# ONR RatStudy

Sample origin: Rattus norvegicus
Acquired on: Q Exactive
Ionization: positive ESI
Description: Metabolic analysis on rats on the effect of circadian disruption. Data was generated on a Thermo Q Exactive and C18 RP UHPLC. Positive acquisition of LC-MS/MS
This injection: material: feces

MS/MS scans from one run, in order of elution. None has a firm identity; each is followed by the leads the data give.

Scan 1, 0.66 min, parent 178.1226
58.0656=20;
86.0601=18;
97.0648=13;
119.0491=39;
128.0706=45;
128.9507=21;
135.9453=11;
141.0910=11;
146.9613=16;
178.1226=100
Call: C11H16NO+; most likely C11H15NO as [M+H]+. No structure assigned.

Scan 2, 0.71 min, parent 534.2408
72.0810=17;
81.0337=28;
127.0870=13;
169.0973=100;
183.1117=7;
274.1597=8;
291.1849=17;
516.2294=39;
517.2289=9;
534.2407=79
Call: Mass differences fit H2O to 516.2294. By mass alone: 127.0870 C6H11N2O+, 72.0810 C4H10N+. No confident formula. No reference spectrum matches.

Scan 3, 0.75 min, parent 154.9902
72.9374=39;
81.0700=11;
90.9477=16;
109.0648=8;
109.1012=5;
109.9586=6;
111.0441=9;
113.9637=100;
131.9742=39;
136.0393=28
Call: Likely iron adduct ion: FeC4H7N2O+.

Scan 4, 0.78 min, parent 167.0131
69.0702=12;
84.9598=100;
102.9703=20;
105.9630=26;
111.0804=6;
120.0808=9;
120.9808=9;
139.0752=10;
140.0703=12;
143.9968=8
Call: Likely inorganic or metal-containing ion. A better scan would help confirm this.

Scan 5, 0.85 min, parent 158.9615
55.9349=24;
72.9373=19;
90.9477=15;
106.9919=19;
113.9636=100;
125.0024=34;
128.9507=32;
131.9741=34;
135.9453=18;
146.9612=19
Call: Likely inorganic or metal-containing ion.

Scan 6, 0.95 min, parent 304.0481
86.0966=14;
125.0232=23 C6H5O3+;
184.0065=12 C7H6NO3S+;
202.0163=20 C7H8NO4S+;
240.0326=18 C10H10NO4S+ (CH2O2 + H2O lost);
244.0273=100 C9H10NO5S+ (C2H4O2 lost);
245.0302=11;
268.0270=27 C11H10NO5S+ (2 H2O lost);
286.0374=44 C11H12NO6S+ (H2O lost);
304.0479=19 C11H14NO7S+ precursor
Call: C11H14NO7S+; most likely C11H13NO7S as [M+H]+. No structure assigned.

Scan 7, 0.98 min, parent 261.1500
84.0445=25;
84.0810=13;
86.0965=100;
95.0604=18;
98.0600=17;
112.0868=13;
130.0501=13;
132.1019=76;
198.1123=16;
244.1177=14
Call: No confident formula. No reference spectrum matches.

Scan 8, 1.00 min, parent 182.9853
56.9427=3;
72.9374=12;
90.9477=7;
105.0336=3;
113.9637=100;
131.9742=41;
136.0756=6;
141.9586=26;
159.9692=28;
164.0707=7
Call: Likely inorganic or metal-containing ion.
